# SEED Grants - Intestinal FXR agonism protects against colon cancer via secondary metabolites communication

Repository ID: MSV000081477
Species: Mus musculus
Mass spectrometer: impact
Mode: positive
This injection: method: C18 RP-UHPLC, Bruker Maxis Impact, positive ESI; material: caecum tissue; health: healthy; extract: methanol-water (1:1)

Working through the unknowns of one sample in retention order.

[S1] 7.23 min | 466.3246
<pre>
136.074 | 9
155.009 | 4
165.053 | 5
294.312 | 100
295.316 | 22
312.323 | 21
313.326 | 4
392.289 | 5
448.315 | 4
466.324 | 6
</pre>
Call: Ion formula probably C23H49NO6P+. This scan alone may not settle the call.
Annotated peaks: 466.324 = C23H49NO6P+ precursor; 448.315 = C23H47NO5P+; 392.289 = C20H43NO4P+; 312.323 = C20H42NO+; 294.312 = C20H40N+; 165.053 = C9H9O3+; 155.009 = C3H8O5P+; 136.074 = C8H10NO+

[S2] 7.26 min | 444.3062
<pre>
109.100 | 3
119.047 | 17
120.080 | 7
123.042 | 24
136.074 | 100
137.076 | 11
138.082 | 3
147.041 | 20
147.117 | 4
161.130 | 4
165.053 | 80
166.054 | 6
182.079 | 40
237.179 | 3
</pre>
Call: A weak lead: FA 18:2 amide of tyrosine, C27H41NO4, [M+H]+.
Annotated peaks: 182.079 = C9H12NO3+; 165.053 = C9H9O3+; 136.074 = C8H10NO+; 123.042 = C7H7O2+; 120.080 = C8H10N+; 119.047 = C8H7O+

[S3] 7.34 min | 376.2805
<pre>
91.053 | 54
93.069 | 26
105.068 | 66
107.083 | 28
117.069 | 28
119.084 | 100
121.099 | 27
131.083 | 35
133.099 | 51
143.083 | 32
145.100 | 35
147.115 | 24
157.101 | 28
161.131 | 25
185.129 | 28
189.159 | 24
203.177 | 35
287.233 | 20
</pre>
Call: A weak lead: FA 20:4 amide of alanine, C23H37NO3, [M+H]+.
Annotated peaks: 287.233 = C20H31O+; 203.177 = C15H23+; 161.131 = C12H17+; 157.101 = C12H13+; 145.100 = C11H13+; 133.099 = C10H13+; 119.084 = C9H11+; 117.069 = C9H9+; 105.068 = C8H9+; 93.069 = C7H9+; 91.053 = C7H7+

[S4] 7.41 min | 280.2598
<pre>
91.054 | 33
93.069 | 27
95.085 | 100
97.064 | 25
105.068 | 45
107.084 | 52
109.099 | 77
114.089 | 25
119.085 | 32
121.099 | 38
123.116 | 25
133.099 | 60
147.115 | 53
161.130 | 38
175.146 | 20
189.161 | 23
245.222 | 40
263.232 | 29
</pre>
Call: A weak lead: FA 18:2 amide, C18H33NO, [M+H]+.
Annotated peaks: 147.115 = C11H15+; 123.116 = C9H15+; 121.099 = C9H13+; 119.085 = C9H11+; 109.099 = C8H13+; 107.084 = C8H11+; 105.068 = C8H9+; 97.064 = C6H9O+; 95.085 = C7H11+; 93.069 = C7H9+; 91.054 = C7H7+

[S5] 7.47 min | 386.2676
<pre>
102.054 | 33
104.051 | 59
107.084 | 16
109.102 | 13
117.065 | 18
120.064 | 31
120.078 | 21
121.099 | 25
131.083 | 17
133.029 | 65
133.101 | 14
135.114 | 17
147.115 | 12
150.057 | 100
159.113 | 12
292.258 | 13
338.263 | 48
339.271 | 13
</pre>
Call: Ion formula probably C22H37NNaO3+. This ion alone may not settle the call.
Annotated peaks: 150.057 = C8H8NO2+; 133.101 = C10H13+; 133.029 = C8H5O2+; 120.078 = C6H11NNa+; 120.064 = C4H10NO3+; 109.102 = C8H13+; 104.051 = C7H6N+; 102.054 = C4H8NO2+

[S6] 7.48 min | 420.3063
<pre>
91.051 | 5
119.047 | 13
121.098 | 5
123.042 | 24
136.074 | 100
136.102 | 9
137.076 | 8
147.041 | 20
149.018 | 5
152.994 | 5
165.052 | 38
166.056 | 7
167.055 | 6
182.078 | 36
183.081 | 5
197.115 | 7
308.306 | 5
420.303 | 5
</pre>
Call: Tentatively Tyr-C16:0, CCCCCCCCCCCCCCCC(=O)NC(Cc1ccc(O)cc1)C(=O)O or a related isomer (C25H41NO4, [M+H]+). Class: Carboxylic acids and derivatives. This scan alone may not settle the call.
Annotated peaks: 197.115 = C11H17O3+; 165.052 = C9H9O3+; 136.074 = C8H10NO+; 119.047 = C8H7O+
Candidates for C25H41NO4 [M+H]+, with the chance of each: Tyr-C16:0, CCCCCCCCCCCCCCCC(=O)NC(Cc1ccc(O)cc1)C(=O)O: 0.12; none of these: 0.88

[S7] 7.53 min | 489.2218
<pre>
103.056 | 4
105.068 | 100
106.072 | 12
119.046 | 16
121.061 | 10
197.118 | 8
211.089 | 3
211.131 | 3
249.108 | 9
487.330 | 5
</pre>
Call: Ion formula probably C30H33O6+. This ion alone may not settle the call.
Annotated peaks: 197.118 = C11H17O3+; 105.068 = C8H9+; 103.056 = C8H7+

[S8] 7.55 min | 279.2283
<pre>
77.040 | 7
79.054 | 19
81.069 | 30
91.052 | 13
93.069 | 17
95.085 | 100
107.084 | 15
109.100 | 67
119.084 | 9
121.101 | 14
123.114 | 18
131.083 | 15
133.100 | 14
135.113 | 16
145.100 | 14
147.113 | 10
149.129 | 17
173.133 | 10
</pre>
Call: Likely the lipid FA 18:3 (C18H30O2, [M+H]+).
Annotated peaks: 145.100 = C11H13+; 133.100 = C10H13+; 121.101 = C9H13+; 119.084 = C9H11+; 109.100 = C8H13+; 107.084 = C8H11+; 95.085 = C7H11+; 93.069 = C7H9+; 91.052 = C7H7+; 81.069 = C6H9+; 79.054 = C6H7+; 77.040 = C6H5+

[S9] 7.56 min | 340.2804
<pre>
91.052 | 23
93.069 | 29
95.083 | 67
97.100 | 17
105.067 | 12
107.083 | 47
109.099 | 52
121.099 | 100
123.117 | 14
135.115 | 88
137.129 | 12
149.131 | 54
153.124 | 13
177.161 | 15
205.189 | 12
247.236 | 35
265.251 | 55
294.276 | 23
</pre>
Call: Ion formula probably C20H38NO3+. Some main peaks are unassigned, so the spectrum may be mixed.

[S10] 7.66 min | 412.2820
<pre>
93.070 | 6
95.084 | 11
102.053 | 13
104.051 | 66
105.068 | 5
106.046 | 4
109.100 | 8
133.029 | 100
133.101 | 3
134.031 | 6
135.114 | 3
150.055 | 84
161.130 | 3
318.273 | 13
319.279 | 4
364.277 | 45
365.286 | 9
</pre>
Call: A weak lead: FA 18:2 amide of methionine, C23H41NO3S, [M+H]+.
Annotated peaks: 150.055 = C8H8NO2+; 133.029 = C8H5O2+; 109.100 = C8H13+; 102.053 = C4H8NO2+; 95.084 = C7H11+; 93.070 = C7H9+

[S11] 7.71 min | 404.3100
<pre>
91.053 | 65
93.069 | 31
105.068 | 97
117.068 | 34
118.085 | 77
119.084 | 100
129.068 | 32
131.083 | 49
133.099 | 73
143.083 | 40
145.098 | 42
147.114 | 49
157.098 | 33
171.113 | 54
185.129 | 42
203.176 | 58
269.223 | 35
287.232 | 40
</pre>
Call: A weak lead: FA 20:4 amide of valine, C25H41NO3, [M+H]+. Some main peaks are unassigned, so the spectrum may be mixed.

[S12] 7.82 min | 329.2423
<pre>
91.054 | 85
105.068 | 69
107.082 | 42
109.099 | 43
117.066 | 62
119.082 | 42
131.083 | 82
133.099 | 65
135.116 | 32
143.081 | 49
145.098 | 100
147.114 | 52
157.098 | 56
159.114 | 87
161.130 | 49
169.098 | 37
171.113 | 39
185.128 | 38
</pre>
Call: Ion formula probably C20H34NaO2+.
Annotated peaks: 91.054 = C7H7+

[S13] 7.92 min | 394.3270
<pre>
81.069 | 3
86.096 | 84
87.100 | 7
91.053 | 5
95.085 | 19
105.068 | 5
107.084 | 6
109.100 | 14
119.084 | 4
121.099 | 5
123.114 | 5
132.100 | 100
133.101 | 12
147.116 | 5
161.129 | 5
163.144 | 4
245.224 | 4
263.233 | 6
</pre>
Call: A weak lead: FA 18:2 amide of leucine, C24H43NO3, [M+H]+.
Annotated peaks: 245.224 = C18H29+; 147.116 = C11H15+; 132.100 = C6H14NO2+; 109.100 = C8H13+; 107.084 = C8H11+; 105.068 = C8H9+; 95.085 = C7H11+; 91.053 = C7H7+; 86.096 = C5H12N+

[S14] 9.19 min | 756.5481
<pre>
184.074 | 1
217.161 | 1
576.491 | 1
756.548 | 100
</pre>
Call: Likely formula C42H78NO8P ([M+H]+, ion C42H79NO8P+).

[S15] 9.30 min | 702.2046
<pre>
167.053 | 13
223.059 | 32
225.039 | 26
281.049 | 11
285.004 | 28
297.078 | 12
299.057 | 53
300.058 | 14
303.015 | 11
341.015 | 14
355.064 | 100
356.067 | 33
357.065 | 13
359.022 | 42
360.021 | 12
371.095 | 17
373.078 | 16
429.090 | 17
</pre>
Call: Reads as siloxane background ion.

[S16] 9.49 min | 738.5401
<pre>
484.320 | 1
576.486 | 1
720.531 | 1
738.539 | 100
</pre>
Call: A weak lead: PC O-34:5, C42H76NO7P, [M+H]+. This scan alone may not settle the call.
Annotated peaks: 738.539 = C42H77NO7P+ precursor; 720.531 = C42H75NO6P+

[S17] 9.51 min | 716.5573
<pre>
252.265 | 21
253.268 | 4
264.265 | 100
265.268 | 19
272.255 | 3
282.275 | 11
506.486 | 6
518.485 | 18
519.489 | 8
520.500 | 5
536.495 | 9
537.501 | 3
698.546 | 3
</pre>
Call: Ion formula C40H78NO9+; adduct and structure open. Some main peaks are unassigned, so the spectrum may be mixed.

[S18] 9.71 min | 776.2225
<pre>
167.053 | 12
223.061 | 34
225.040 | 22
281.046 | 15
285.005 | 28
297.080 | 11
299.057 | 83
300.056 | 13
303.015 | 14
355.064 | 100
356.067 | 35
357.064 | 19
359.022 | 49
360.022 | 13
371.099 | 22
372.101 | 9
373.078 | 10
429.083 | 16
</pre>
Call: Reads as siloxane background ion.

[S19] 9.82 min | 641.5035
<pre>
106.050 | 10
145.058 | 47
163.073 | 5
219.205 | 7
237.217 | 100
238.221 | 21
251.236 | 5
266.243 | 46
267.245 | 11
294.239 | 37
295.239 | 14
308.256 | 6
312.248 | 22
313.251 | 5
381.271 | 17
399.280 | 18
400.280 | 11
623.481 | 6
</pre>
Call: Ion formula C36H69N2O7+; adduct and structure open. Some main peaks are unassigned, so the spectrum may be mixed.

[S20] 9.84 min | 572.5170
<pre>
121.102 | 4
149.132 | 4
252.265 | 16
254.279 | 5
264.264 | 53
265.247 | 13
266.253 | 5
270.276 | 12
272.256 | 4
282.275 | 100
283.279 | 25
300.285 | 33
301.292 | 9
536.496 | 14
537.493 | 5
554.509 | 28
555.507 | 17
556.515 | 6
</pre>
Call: Ion formula C34H70NO5+; adduct and structure open. Some main peaks are unassigned, so the spectrum may be mixed.

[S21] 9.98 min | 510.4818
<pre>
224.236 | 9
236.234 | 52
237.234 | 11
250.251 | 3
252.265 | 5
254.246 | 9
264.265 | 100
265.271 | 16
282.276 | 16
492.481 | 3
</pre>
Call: A weak lead: Cer 32:1;O2, C32H63NO3, [M+H]+.
Annotated peaks: 282.276 = C18H36NO+; 264.265 = C18H34N+; 254.246 = C16H32NO+; 252.265 = C17H34N+; 236.234 = C16H30N+; 224.236 = C15H30N+

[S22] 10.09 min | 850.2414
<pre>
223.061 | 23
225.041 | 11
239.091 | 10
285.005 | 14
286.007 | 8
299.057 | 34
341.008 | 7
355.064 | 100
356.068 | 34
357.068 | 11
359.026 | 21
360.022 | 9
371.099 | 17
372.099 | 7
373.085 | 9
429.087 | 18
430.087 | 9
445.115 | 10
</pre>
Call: Reads as siloxane background ion.

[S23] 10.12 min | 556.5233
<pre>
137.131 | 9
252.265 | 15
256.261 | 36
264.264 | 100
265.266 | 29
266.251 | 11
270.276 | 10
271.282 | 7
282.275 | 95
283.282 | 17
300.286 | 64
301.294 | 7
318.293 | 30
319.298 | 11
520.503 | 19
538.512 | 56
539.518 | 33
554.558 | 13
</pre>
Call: Ion formula C34H70NO4+; adduct and structure open. Some main peaks are unassigned, so the spectrum may be mixed.

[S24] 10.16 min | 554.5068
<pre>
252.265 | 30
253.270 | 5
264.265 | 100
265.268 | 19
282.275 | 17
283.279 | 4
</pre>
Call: Ion formula C34H68NO4+; adduct and structure open. Some main peaks are unassigned, so the spectrum may be mixed.

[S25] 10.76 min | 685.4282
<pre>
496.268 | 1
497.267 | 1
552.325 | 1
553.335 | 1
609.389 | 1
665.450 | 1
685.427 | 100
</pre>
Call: Ion formula probably C42H63NaO4P+. This ion alone may not settle the call.
